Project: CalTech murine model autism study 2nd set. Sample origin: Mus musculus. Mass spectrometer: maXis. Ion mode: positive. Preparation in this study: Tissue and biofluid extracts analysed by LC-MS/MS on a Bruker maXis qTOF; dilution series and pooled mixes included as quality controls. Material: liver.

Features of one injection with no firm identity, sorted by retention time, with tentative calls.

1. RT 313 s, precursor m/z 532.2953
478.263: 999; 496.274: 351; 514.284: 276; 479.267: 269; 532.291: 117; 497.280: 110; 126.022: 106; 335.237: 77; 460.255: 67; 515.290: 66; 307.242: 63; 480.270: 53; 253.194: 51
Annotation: [M+H]+ of C26H45NO8S; a weak lead is CC(CC(O)C(=O)NCCS(=O)(=O)O)C1CCC2C3C(O)CC4CC(O)CCC4(C)C3CC(O)C12C or something close to it. Likely class: Steroids and steroid derivatives. (p = 0.51).
Peak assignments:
- m/z 126.022 C2H8NO3S+
- m/z 253.194 C19H25+
- m/z 307.242 C23H31+
- m/z 335.237 C24H31O+ (loss of C2H15NO7S)
- m/z 460.255 C26H38NO4S+ (loss of H8O4)
- m/z 478.263 C26H40NO5S+ (loss of 3 H2O)
- m/z 496.274 C26H42NO6S+ (loss of 2 H2O)
- m/z 514.284 C26H44NO7S+ (loss of H2O)
- m/z 532.291 C26H46NO8S+ (precursor)
Structure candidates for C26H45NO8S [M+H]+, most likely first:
- 20% CC(CC(O)C(=O)NCCS(=O)(=O)O)C1CCC2C3C(O)CC4CC(O)CCC4(C)C3CC(O)C12C
- 3% CC(CC(O)C(=O)NCCS(=O)(=O)O)C1CC(O)C2C3C(O)CC4CC(O)CCC4(C)C3CCC12C
- 77% not listed

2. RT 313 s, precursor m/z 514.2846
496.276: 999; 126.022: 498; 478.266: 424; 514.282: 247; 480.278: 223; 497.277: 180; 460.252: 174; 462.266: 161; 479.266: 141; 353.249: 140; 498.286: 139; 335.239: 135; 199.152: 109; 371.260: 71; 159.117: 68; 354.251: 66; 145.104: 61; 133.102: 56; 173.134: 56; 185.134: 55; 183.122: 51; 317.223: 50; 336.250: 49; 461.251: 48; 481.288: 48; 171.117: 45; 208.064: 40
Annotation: Ion C26H44NO7S+, likely [M+H]+ of C26H43NO7S; structure open. Likely class: Steroids and steroid derivatives. (p = 0.85).
Peak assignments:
- m/z 126.022 C2H8NO3S+
- m/z 133.102 C10H13+
- m/z 145.104 C8H17S+
- m/z 159.117 C12H15+
- m/z 171.117 C13H15+
- m/z 173.134 C13H17+
- m/z 183.122 C11H19S+
- m/z 185.134 C14H17+
- m/z 199.152 C12H23S+
- m/z 208.064 C7H14NO4S+
- m/z 353.249 C24H33O2+ (loss of C2H11NO5S)
- m/z 460.252 C26H38NO4S+ (loss of 3 H2O)
- m/z 478.266 C26H40NO5S+ (loss of 2 H2O)
- m/z 496.276 C26H42NO6S+ (loss of H2O)
- m/z 514.282 C26H44NO7S+ (precursor)
Structure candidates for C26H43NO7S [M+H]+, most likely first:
- 11% CC(CCC(=O)NCCS(=O)(=O)O)C1CCC2C3C(=O)C(O)C4CC(O)CCC4(C)C3CCC12C (in silico)
- 9% 7-oxo-taurodeoxycholate, CC(CCC(=O)NCCS(=O)(=O)O)C1CCC2C3C(=O)CC4CC(O)CCC4(C)C3CC(O)C12C
- 80% not listed

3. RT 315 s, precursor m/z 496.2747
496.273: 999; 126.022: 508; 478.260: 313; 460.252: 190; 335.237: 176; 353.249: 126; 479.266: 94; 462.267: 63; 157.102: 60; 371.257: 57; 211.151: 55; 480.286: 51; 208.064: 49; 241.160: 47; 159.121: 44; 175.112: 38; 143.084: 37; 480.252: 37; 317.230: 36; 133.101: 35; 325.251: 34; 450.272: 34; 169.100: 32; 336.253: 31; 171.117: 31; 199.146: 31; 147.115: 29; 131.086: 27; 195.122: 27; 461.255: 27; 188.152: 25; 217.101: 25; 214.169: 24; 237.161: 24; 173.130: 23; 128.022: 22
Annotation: Ion C26H42NO6S+, likely [M+H]+ of C26H41NO6S; structure open. Likely class: Steroids and steroid derivatives. (p = 0.88).
Peak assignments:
- m/z 126.022 C2H8NO3S+
- m/z 131.086 C10H11+
- m/z 133.101 C10H13+
- m/z 157.102 C12H13+
- m/z 159.121 C9H19S+
- m/z 171.117 C13H15+
- m/z 175.112 C12H15O+
- m/z 208.064 C7H14NO4S+
- m/z 211.151 C13H23S+
- m/z 217.101 C17H13+
- m/z 241.160 C17H21O+
- m/z 317.230 C21H33S+ (loss of C5H9NO6)
- m/z 325.251 C23H33O+ (loss of C3H9NO5S)
- m/z 335.237 C24H31O+ (loss of C2H11NO5S)
- m/z 336.253 C20H34NO3+ (loss of C6H8O3S)
- m/z 371.257 C24H35O3+ (loss of C2H7NO3S)
- m/z 450.272 C25H40NO4S+ (loss of CH2O2)
- m/z 460.252 C26H38NO4S+ (loss of 2 H2O)
- m/z 496.273 C26H42NO6S+ (precursor)
Structure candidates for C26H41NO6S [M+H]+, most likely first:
- 10% CC(CCC(=O)NCCS(=O)(=O)O)C1CCC2C3CCC4CC(=O)CCC4(C)C3=CC(O)C12C (in silico)
- 4% CC(CCC(=O)NCCS(=O)(=O)O)C1CCC2C3C(=O)C=C4CC(O)CCC4(C)C3CCC12C (in silico)
- 4% CC(CCC(=O)NCCS(=O)(=O)O)C1CCC2C3=C(C(=O)CC21C)C1(C)CCC(O)CC1CC3 (in silico)
- 82% not listed

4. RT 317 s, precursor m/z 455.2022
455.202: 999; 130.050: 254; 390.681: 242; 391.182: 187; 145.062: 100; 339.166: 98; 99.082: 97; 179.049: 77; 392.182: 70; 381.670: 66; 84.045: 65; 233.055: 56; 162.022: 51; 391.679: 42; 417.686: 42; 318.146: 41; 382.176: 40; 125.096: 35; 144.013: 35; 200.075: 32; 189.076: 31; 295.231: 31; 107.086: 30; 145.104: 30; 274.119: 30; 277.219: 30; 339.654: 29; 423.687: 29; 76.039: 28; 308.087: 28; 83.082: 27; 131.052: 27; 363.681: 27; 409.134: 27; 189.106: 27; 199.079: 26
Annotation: Low-mass fragments fit 130.050 C5H8NO3+, 107.086 C8H11+, 84.045 C4H6NO+, 76.039 C2H6NO2+.

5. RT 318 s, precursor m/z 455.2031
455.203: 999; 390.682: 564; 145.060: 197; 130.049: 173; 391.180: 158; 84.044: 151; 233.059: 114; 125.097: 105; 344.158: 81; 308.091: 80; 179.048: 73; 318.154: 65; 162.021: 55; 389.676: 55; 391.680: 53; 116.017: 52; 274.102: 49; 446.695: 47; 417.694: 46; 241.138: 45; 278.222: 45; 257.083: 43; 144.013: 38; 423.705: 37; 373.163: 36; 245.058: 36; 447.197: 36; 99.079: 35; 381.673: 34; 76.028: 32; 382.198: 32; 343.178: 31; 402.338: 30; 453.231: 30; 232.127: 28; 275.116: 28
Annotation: Low-mass fragments fit 145.060 C5H9N2O3+, 84.044 C4H6NO+.

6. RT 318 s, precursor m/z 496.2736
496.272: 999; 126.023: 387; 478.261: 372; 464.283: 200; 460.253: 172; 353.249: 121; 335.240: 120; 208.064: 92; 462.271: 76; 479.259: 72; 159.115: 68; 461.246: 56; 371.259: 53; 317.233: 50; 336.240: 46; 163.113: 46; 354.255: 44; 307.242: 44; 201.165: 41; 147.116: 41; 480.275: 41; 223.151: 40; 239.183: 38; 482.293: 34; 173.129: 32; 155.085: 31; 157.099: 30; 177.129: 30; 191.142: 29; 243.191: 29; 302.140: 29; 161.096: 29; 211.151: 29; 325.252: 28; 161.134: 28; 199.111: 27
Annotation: Ion C26H42NO6S+, likely [M+H]+ of C26H41NO6S; structure open. Likely class: Steroids and steroid derivatives. (p = 0.87).
Peak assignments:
- m/z 126.023 C2H8NO3S+
- m/z 147.116 C11H15+
- m/z 155.085 C12H11+
- m/z 161.096 C11H13O+
- m/z 163.113 C11H15O+
- m/z 177.129 C12H17O+
- m/z 199.111 C14H15O+
- m/z 201.165 C15H21+
- m/z 208.064 C7H14NO4S+
- m/z 211.151 C13H23S+
- m/z 223.151 C14H23S+
- m/z 239.183 C15H27S+
- m/z 302.140 C17H20NO4+ (loss of C9H22O2S)
- m/z 307.242 C23H31+ (loss of C3H11NO6S)
- m/z 325.252 C23H33O+ (loss of C3H9NO5S)
- m/z 353.249 C24H33O2+ (loss of C2H9NO4S)
- m/z 371.259 C24H35O3+ (loss of C2H7NO3S)
- m/z 460.253 C26H38NO4S+ (loss of 2 H2O)
- m/z 478.261 C26H40NO5S+ (loss of H2O)
- m/z 496.272 C26H42NO6S+ (precursor)
Structure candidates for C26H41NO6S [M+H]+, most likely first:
- 10% CC(CCC(=O)NCCS(=O)(=O)O)C1CCC2C3CCC4CC(=O)CCC4(C)C3=CC(O)C12C (in silico)
- 4% CC(CCC(=O)NCCS(=O)(=O)O)C1CCC2C3C(=O)C=C4CC(O)CCC4(C)C3CCC12C (in silico)
- 4% CC(CCC(=O)NCCS(=O)(=O)O)C1CCC2C3=C(C(=O)CC21C)C1(C)CCC(O)CC1CC3 (in silico)
- 82% not listed

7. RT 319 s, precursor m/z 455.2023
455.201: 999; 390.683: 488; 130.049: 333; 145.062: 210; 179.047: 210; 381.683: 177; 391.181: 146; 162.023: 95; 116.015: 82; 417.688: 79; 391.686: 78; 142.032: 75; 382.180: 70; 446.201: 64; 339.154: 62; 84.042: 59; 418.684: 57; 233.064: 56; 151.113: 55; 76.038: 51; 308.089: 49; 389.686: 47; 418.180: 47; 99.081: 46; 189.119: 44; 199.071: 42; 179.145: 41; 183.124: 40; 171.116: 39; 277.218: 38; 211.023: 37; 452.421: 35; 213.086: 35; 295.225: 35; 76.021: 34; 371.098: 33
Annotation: Low-mass fragments fit 151.113 C10H15O+.

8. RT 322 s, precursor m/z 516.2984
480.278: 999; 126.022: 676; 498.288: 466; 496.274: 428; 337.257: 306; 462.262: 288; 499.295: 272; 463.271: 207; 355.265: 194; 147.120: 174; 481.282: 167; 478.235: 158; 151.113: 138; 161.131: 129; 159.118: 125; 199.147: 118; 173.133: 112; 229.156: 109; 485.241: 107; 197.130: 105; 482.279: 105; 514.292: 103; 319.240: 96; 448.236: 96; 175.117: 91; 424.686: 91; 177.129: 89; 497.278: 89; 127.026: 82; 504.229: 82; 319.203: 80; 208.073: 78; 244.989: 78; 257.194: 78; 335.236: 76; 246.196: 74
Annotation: [M+H]+ of C26H45NO7S; probably taurohyocholic acid, CC(CCC(=O)NCCS(=O)(=O)O)C1CCC2C3C(O)C(O)C4CC(O)CCC4(C)C3CCC12C or a near isomer. Likely class: Steroids and steroid derivatives. (p = 0.75).
Peak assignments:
- m/z 126.022 C2H8NO3S+
- m/z 147.120 C8H19S+
- m/z 151.113 C10H15O+
- m/z 159.118 C12H15+
- m/z 173.133 C13H17+
- m/z 175.117 C9H19OS+
- m/z 177.129 C12H17O+
- m/z 257.194 C15H29OS+
- m/z 335.236 C24H31O+ (loss of C2H15NO6S)
- m/z 337.257 C21H37OS+ (loss of C5H9NO6)
- m/z 355.265 C24H35O2+ (loss of C2H11NO5S)
- m/z 448.236 C21H38NO7S+ (loss of C5H8)
- m/z 463.271 C23H43O7S+ (loss of C3H3N)
- m/z 480.278 C26H42NO5S+ (loss of 2 H2O)
- m/z 498.288 C26H44NO6S+ (loss of H2O)
- m/z 499.295 C26H45NO6S+•
Structure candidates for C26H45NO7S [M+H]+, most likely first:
- 19% taurohyocholic acid, CC(CCC(=O)NCCS(=O)(=O)O)C1CCC2C3C(O)C(O)C4CC(O)CCC4(C)C3CCC12C
- 5% CC(CCC(=O)NCCS(=O)(=O)O)C1CCC2C3CC(O)C4CC(O)CCC4(C)C3CC(O)C12C
- 3% CC(CCC(=O)NCCS(=O)(=O)O)C1CCC2C3(O)CCC4CC(O)CCC4(C)C3CC(O)C12C
- 73% not listed

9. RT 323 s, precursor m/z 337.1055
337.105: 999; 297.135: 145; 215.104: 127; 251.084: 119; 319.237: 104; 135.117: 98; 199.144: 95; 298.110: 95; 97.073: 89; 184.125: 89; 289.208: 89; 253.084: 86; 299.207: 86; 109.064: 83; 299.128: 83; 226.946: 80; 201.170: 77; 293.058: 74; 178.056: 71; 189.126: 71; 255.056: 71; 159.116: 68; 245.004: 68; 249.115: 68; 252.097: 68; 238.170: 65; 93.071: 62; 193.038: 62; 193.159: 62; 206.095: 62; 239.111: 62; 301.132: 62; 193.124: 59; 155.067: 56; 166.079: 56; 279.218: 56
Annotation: Best ion formula, uncertain: C18H18NaO5+.

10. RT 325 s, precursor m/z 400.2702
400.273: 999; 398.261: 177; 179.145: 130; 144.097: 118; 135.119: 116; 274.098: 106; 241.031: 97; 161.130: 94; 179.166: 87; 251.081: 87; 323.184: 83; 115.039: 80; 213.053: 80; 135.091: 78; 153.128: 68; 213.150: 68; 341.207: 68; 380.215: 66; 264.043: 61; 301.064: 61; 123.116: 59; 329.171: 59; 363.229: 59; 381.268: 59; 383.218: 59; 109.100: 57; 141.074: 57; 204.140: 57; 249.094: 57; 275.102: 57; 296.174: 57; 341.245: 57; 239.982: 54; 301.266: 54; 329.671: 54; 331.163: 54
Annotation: Best ion formula, uncertain: C21H38NO6+. This scan alone may not settle the call.

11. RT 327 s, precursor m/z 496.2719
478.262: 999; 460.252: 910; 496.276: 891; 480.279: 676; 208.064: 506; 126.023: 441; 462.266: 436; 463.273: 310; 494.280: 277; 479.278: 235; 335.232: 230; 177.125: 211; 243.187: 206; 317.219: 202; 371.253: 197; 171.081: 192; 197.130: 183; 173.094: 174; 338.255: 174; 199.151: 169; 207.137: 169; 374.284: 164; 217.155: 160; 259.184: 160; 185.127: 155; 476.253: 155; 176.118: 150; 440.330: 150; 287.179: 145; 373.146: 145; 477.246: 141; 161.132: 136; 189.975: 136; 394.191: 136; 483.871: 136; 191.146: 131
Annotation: Best ion formula, uncertain: C26H42NO6S+.

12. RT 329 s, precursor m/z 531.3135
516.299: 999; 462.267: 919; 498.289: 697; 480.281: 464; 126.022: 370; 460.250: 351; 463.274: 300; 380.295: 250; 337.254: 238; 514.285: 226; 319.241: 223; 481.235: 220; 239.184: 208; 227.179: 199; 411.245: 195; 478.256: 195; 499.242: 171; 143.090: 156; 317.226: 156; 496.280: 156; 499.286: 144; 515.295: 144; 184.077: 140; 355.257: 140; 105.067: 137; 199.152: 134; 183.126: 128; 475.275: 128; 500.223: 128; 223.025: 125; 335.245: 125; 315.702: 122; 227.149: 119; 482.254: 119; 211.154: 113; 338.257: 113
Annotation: Best ion formula, uncertain: C26H47N2O7S+. Another ion of the same compound would help confirm this. (p = 0.54).
Peak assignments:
- m/z 105.067 C3H9N2O2+
- m/z 126.022 C2H8NO3S+
- m/z 143.090 C8H15S+
- m/z 184.077 C12H10NO+
- m/z 199.152 C12H23S+
- m/z 223.025 C10H7O6+
- m/z 227.149 C13H23OS+
- m/z 227.179 C17H23+
- m/z 239.184 C15H27S+
- m/z 335.245 C17H35O6+ (loss of C9H12N2OS)
- m/z 380.295 C23H40O4+•
- m/z 463.274 C23H43O7S+ (loss of C3H4N2)
- m/z 475.275 C24H43O7S+ (loss of C2H4N2)
- m/z 499.286 C25H43N2O6S+ (loss of CH4O)
- m/z 514.285 C26H44NO7S+ (loss of NH3)
- m/z 515.295 C26H45NO7S+•

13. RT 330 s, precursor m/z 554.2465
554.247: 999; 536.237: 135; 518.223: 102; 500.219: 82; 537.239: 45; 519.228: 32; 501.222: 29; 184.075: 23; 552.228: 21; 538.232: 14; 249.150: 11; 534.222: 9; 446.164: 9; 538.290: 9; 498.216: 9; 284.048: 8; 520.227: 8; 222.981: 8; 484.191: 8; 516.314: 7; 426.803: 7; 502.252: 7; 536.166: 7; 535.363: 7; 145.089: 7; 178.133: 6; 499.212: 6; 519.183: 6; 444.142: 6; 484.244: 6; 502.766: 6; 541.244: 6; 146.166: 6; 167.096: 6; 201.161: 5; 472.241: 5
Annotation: Neutral losses: H2O to 536.237, 2 H2O to 518.223.

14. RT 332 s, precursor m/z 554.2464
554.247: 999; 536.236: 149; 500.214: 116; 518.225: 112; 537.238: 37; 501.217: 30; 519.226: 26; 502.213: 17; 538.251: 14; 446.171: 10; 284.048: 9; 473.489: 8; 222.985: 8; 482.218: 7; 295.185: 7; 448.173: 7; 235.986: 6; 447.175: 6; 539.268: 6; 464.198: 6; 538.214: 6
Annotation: Neutral losses: H2O to 536.236, 2 H2O to 518.225, 3 H2O to 500.214.

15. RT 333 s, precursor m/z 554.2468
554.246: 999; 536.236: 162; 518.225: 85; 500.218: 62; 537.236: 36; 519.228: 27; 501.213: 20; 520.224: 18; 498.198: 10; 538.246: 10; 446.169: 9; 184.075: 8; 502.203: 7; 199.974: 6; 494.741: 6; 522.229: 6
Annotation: Neutral losses: H2O to 536.236, 2 H2O to 518.225, 3 H2O to 500.218. Formula candidates: C27H35F3N3O6+, score 0.11.

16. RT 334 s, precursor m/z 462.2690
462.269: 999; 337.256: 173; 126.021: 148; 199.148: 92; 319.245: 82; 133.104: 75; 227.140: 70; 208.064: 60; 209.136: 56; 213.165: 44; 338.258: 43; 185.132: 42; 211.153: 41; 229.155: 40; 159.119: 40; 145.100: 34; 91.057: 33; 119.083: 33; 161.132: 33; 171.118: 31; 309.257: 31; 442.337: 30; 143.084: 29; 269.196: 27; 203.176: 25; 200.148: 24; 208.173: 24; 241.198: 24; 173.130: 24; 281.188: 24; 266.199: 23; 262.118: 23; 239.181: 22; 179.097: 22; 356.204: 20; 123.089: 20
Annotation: Best ion formula, uncertain: C26H40NO4S+. Likely class: Steroids and steroid derivatives. May be an in-source fragment. (p = 0.78).
Peak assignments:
- m/z 126.021 C2H8NO3S+
- m/z 133.104 C7H17S+
- m/z 159.119 C12H15+
- m/z 161.132 C12H17+
- m/z 171.118 C13H15+
- m/z 199.148 C15H19+
- m/z 200.148 C11H22NS+
- m/z 208.064 C7H14NO4S+
- m/z 209.136 C13H21S+
- m/z 211.153 C13H23S+
- m/z 213.165 C16H21+
- m/z 239.181 C18H23+
- m/z 241.198 C15H29S+
- m/z 269.196 C16H29OS+ (loss of C10H11NO3)
- m/z 309.257 C23H33+ (loss of C3H7NO4S)
- m/z 356.204 C22H30NOS+ (loss of C4H10O3)
- m/z 462.269 C26H40NO4S+ (precursor)
